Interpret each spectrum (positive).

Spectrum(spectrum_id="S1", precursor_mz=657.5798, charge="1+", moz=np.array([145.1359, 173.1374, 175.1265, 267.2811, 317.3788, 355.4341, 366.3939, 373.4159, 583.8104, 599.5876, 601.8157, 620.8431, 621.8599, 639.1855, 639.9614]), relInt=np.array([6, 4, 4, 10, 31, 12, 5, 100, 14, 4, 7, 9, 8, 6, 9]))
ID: Composition C43H77O4+; not identified further. A better scan would help confirm this. Elutes at 3311 s.

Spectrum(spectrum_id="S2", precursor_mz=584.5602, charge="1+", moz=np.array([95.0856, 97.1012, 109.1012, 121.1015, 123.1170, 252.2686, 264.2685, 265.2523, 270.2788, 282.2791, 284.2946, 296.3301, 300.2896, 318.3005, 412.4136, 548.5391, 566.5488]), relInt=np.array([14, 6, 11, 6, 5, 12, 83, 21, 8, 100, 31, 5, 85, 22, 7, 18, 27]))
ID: Probably Cer 36:0;O3, C36H73NO4, as [M+H]+. (p = 0.75). Elutes at 3314 s.
Fragment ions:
  95.0856 C7H11+
  97.1012 C7H13+
  109.1012 C8H13+
  121.1015 C9H13+
  123.1170 C9H15+
  252.2686 C17H34N+
  264.2685 C18H34N+
  265.2523 C18H33O+
  270.2788 C17H36NO+
  282.2791 C18H36NO+
  284.2946 C18H38NO+
  296.3301 C20H42N+
  300.2896 C18H38NO2+
  318.3005 C18H40NO3+
  412.4136 C26H54NO2+ (loss of C10H20O2)
  548.5391 C36H70NO2+ (loss of 2 H2O)
  566.5488 C36H72NO3+ (loss of H2O)

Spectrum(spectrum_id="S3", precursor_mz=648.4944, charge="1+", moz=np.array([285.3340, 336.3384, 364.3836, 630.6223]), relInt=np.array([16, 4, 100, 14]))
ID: Composition C35H71NO7P+; not identified further. A better scan would help confirm this. Elutes at 3315 s.

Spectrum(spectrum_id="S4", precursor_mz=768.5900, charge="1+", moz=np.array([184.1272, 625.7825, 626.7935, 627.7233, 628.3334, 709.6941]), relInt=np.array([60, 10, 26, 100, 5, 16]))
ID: Best ion formula, uncertain: C44H83NO7P+. A better scan would help confirm this. Some main peaks are unassigned, so the spectrum may be mixed. Elutes at 3324 s.

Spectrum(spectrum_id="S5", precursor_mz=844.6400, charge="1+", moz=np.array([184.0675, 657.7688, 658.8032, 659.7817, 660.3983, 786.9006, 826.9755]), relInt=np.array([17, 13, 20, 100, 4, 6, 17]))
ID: Best ion formula, uncertain: C47H91NO9P+. Some main peaks are unassigned, so the spectrum may be mixed. Elutes at 3332 s.

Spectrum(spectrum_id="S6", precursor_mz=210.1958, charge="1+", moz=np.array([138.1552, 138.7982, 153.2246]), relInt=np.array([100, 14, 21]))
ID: Composition C12H24N3+; not identified further. A better scan would help confirm this. Some main peaks are unassigned, so the spectrum may be mixed. Elutes at 3334 s.

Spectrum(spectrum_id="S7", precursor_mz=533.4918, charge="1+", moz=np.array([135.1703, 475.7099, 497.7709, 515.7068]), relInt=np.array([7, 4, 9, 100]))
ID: Composition C35H65O3+; not identified further. A better scan would help confirm this. Some main peaks are unassigned, so the spectrum may be mixed. Elutes at 3343 s.

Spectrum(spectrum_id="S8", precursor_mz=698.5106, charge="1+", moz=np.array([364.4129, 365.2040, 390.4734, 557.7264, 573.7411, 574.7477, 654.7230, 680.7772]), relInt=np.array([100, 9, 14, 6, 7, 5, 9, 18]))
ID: Best ion formula, uncertain: C39H73NO7P+. Some main peaks are unassigned, so the spectrum may be mixed. Elutes at 3346 s.

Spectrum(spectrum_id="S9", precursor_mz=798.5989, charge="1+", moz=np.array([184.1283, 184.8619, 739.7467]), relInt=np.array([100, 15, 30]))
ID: Best ion formula, uncertain: C45H85NO8P+. Some main peaks are unassigned, so the spectrum may be mixed. Elutes at 3349 s.

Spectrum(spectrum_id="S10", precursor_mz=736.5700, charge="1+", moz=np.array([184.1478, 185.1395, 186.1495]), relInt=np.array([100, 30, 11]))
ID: Best ion formula, uncertain: C43H78NO8+. Some main peaks are unassigned, so the spectrum may be mixed. Elutes at 3356 s.

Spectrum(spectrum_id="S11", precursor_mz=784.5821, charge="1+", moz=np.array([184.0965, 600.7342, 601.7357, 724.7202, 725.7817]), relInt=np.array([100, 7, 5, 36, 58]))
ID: Probably PC 36:3, C44H82NO8P, as [M+H]+. (p = 0.74). Elutes at 3361 s.
Fragment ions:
  184.0965 C9H14NO3+

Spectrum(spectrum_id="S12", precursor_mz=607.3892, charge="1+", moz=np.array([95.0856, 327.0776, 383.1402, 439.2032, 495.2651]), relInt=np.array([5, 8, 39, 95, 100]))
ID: Likely formula C38H55O4P ([M+H]+, ion C38H56O4P+). (p = 0.86). Elutes at 3362 s.
Fragment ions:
  95.0856 C7H11+
  327.0776 C18H16O4P+
  383.1402 C22H24O4P+
  439.2032 C26H32O4P+ (loss of C12H24)
  495.2651 C30H40O4P+ (loss of C8H16)
Possible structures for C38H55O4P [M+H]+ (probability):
  CC(C)(C)c1ccc(OP(=O)(Oc2ccc(C(C)(C)C)cc2C(C)(C)C)Oc2ccc(C(C)(C)C)cc2C(C)(C)C)cc1 (in silico), p=0.16
  (2-tert-butylphenyl) bis(2,4-ditert-butylphenyl) phosphate, CC(C)(C)c1ccc(OP(=O)(Oc2ccccc2C(C)(C)C)Oc2ccc(C(C)(C)C)cc2C(C)(C)C)c(C(C)(C)C)c1, p=0.04
  something else, p=0.80

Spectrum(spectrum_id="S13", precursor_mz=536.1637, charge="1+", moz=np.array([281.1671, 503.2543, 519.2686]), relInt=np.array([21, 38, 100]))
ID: Reads as siloxane background ion. A better scan would help confirm this. (p = 0.93). Elutes at 3364 s.

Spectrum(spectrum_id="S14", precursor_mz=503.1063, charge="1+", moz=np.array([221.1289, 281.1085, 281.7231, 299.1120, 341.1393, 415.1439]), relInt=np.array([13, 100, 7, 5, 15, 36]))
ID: Reads as siloxane background ion. A better scan would help confirm this. (p = 0.93). Elutes at 3368 s.

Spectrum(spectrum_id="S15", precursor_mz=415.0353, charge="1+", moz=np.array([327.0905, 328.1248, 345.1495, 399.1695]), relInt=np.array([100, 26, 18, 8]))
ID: Reads as inorganic or metal-containing ion. A better scan would help confirm this. (p = 0.78). Elutes at 3370 s.

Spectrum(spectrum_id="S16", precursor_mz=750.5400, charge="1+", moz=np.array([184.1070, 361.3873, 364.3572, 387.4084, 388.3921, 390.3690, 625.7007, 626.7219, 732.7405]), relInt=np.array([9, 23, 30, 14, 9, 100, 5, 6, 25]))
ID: Composition C43H77NO7P+; not identified further. A better scan would help confirm this. Some main peaks are unassigned, so the spectrum may be mixed. Elutes at 3385 s.

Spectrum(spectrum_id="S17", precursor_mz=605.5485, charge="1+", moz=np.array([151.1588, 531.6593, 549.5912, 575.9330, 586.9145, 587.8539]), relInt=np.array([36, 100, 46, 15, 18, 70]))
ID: Composition C39H73O4+; not identified further. A better scan would help confirm this. Elutes at 3394 s.

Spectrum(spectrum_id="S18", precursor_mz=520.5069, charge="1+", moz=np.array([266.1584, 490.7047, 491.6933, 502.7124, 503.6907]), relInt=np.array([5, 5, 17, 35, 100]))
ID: Reads as inorganic or metal-containing ion. (p = 0.65). Elutes at 3395 s.

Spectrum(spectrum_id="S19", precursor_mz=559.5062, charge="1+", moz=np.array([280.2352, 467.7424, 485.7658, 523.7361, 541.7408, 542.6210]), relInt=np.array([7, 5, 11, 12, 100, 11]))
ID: Reads as inorganic or metal-containing ion. (p = 0.65). Elutes at 3396 s.

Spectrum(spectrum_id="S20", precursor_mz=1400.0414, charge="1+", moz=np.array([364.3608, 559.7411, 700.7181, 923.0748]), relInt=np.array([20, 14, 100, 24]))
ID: Composition C78H149N2O14P2+; not identified further. This ion alone may not settle the call. Some main peaks are unassigned, so the spectrum may be mixed. Elutes at 3396 s.

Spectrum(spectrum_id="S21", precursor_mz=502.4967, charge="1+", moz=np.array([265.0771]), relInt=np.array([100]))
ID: Composition C34H64NO+; not identified further. This ion alone may not settle the call. Elutes at 3399 s.

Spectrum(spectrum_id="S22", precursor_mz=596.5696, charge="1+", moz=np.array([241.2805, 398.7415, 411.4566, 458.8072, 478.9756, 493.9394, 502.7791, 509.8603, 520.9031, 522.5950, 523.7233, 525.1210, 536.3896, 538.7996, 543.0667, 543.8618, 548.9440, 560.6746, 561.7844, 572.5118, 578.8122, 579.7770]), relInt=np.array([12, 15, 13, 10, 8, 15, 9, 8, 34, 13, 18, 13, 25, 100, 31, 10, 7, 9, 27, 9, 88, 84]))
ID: Reads as inorganic or metal-containing ion. (p = 0.65). Elutes at 3404 s.

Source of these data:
Source: Homo sapiens
Mass spectrometer: LTQ Orbitrap Velos
Time: 0 h
Material: primary human airway epithelial cells
Method: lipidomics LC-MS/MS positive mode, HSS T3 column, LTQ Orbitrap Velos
Treatment: icMERS-CoV infection
Project: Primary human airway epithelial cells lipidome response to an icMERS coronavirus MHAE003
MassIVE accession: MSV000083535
